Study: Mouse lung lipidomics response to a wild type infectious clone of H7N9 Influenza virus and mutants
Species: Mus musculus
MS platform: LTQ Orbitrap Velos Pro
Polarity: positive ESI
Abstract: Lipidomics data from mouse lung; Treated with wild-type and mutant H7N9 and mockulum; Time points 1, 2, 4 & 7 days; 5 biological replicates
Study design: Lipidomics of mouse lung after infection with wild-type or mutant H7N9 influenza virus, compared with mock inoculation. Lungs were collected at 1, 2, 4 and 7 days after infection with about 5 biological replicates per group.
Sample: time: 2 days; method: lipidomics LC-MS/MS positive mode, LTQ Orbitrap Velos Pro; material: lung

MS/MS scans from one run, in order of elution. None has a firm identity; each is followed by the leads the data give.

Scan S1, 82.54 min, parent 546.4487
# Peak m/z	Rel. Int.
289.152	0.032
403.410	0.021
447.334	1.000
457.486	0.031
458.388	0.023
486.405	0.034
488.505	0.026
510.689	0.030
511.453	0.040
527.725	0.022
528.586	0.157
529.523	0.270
Tentative composition C34H60NO4+. A better scan would help confirm this.
Peak assignments: 447.334 C27H45NO4+•

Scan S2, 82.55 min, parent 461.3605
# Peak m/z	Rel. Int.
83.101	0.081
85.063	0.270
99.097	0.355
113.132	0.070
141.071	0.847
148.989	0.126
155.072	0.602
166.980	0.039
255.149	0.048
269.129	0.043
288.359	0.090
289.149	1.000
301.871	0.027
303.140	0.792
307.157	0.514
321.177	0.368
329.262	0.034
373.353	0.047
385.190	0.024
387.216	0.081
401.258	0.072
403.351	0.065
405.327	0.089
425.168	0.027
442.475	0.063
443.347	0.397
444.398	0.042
Tentative composition C29H49O4+. A better scan would help confirm this. Some main peaks are unassigned, so the spectrum may be mixed.

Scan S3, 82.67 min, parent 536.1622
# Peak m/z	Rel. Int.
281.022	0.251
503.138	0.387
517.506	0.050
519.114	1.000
Likely siloxane background ion. A better scan would help confirm this.

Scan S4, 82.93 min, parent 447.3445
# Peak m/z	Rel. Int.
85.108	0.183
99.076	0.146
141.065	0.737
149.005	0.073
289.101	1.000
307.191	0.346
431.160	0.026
Tentative composition C28H47O4+. Some main peaks are unassigned, so the spectrum may be mixed.

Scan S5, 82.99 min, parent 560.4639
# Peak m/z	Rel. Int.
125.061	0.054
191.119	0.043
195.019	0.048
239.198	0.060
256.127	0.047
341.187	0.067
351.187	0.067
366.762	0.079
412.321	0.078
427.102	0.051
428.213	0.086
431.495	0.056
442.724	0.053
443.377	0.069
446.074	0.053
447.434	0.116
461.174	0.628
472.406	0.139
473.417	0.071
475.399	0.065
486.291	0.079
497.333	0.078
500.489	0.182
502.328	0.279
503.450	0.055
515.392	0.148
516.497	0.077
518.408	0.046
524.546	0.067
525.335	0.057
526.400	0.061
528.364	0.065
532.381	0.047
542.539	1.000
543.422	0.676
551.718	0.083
Ion formula C35H62NO4+; adduct and structure open. A better scan would help confirm this. Some main peaks are unassigned, so the spectrum may be mixed.

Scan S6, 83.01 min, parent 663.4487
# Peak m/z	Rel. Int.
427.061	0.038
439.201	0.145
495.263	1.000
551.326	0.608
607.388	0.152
[M+H]+ of C42H63O4P, probably Tris(2,4-di-tert-butylphenyl)phosphate, CC(C)(C)c1ccc(OP(=O)(Oc2ccc(C(C)(C)C)cc2C(C)(C)C)Oc2ccc(C(C)(C)C)cc2C(C)(C)C)c(C(C)(C)C)c1. Likely class: Organic phosphoric acids and derivatives.
Ranked candidates for C42H63O4P [M+H]+: Tris(2,4-di-tert-butylphenyl)phosphate, CC(C)(C)c1ccc(OP(=O)(Oc2ccc(C(C)(C)C)cc2C(C)(C)C)Oc2ccc(C(C)(C)C)cc2C(C)(C)C)c(C(C)(C)C)c1, p=0.80 | tris(3,5-ditert-butylphenyl) phosphate, CC(C)(C)c1cc(OP(=O)(Oc2cc(C(C)(C)C)cc(C(C)(C)C)c2)Oc2cc(C(C)(C)C)cc(C(C)(C)C)c2)cc(C(C)(C)C)c1, p=0.04 | not listed, p=0.16
Peak assignments: 439.201 C26H32O4P+ | 495.263 C30H40O4P+ (loss of C12H24) | 551.326 C34H48O4P+ (loss of C8H16) | 607.388 C38H56O4P+ (loss of C4H8)

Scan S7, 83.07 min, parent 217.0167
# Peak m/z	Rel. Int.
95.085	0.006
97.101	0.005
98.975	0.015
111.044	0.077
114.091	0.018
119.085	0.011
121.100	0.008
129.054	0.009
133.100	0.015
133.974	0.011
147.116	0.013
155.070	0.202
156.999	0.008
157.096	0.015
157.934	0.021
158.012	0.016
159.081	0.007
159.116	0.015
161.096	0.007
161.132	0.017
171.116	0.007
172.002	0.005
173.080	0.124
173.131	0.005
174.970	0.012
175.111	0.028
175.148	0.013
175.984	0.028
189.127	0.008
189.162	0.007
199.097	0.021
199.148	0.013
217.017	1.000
No confident match or formula.

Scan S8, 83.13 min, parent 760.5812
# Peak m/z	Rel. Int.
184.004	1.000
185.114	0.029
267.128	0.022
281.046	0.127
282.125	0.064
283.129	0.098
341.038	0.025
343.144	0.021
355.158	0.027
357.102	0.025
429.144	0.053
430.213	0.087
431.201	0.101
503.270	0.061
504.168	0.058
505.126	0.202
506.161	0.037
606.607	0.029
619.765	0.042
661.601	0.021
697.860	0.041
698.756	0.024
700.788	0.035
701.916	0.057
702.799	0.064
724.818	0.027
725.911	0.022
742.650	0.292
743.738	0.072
Tentative composition C42H83NO8P+.

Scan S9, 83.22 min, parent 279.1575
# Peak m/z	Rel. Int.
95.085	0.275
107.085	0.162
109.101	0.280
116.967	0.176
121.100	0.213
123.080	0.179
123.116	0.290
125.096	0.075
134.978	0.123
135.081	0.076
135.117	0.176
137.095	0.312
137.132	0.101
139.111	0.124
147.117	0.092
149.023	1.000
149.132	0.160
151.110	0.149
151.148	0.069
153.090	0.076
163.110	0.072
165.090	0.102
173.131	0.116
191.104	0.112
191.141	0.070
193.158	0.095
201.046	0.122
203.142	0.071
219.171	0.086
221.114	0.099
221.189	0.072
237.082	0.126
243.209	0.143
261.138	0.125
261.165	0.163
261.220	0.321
C16H23O4+; most likely C16H22O4 as [M+H]+. No structure assigned. Likely class: Benzene and substituted derivatives.
Peak assignments: 95.085 C7H11+ (loss of C9H12O4) | 107.085 C8H11+ (loss of C8H12O4) | 109.101 C8H13+ (loss of C8H10O4) | 121.100 C9H13+ (loss of C7H10O4) | 123.080 C8H11O+ (loss of C8H12O3) | 123.116 C9H15+ (loss of C7H8O4) | 125.096 C8H13O+ (loss of C8H10O3) | 135.081 C9H11O+ (loss of C7H12O3) | 135.117 C10H15+ (loss of C6H8O4) | 137.095 C9H13O+ (loss of C7H10O3) | 137.132 C10H17+ (loss of C6H6O4) | 139.111 C9H15O+ (loss of C7H8O3) | 147.117 C11H15+ (loss of C5H8O4) | 149.023 C8H5O3+ (loss of C8H18O) | 149.132 C11H17+ (loss of C5H6O4) | 151.110 C10H15O+ (loss of C6H8O3) | 151.148 C11H19+ (loss of C5H4O4) | 153.090 C9H13O2+ (loss of C7H10O2) | 165.090 C10H13O2+ (loss of C6H10O2) | 173.131 C13H17+ (loss of C3H6O4) | 193.158 C13H21O+ (loss of C3H2O3) | 203.142 C14H19O+ (loss of C2H4O3)

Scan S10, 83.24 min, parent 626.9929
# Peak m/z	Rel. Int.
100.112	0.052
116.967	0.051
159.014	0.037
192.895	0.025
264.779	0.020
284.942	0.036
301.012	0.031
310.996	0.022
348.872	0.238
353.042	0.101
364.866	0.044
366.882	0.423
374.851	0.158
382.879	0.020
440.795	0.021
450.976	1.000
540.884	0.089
Likely inorganic or metal-containing ion.

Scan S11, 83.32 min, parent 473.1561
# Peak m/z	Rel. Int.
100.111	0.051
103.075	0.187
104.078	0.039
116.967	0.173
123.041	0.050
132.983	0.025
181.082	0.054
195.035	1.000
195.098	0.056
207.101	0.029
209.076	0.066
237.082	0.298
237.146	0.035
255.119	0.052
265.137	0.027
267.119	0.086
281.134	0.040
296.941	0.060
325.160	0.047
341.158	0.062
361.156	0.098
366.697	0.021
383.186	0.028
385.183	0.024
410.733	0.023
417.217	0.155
Low-mass fragments fit 103.075 C5H11O2+, 100.111 C6H14N+.

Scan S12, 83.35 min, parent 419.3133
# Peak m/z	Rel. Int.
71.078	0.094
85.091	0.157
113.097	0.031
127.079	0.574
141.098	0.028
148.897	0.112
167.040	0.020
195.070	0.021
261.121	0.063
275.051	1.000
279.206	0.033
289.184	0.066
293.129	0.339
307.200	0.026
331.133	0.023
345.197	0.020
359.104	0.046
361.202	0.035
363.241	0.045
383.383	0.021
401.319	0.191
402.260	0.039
Tentative composition C26H43O4+. A better scan would help confirm this. Some main peaks are unassigned, so the spectrum may be mixed.

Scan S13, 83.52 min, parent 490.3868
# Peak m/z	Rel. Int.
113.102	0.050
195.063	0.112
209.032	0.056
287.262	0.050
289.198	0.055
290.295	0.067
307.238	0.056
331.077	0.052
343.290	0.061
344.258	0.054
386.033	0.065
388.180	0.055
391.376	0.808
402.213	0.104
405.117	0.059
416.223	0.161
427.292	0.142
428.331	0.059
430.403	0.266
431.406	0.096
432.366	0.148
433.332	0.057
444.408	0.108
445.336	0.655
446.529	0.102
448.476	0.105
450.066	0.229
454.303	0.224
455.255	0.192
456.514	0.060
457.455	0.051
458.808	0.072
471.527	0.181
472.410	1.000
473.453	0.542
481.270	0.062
Tentative composition C30H52NO4+. Some main peaks are unassigned, so the spectrum may be mixed.

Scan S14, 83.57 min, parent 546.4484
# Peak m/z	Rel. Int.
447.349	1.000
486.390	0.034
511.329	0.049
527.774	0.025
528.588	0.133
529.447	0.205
Tentative composition C34H60NO4+. A better scan would help confirm this.

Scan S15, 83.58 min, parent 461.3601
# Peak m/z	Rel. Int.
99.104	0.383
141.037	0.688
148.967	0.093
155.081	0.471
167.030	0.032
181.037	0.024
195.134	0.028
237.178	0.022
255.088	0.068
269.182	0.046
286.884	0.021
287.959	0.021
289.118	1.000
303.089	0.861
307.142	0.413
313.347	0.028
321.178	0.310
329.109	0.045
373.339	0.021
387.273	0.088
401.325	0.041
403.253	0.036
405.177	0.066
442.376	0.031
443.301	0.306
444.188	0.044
Ion formula C29H49O4+; adduct and structure open. A better scan would help confirm this. Some main peaks are unassigned, so the spectrum may be mixed.

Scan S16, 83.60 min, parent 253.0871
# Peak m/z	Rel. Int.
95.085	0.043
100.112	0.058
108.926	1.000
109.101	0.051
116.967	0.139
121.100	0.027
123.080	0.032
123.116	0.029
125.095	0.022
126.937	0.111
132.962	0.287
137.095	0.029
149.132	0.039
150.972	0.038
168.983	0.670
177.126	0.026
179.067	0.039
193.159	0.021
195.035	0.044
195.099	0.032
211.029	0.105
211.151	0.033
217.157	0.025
Low-mass fragments fit 109.101 C8H13+.
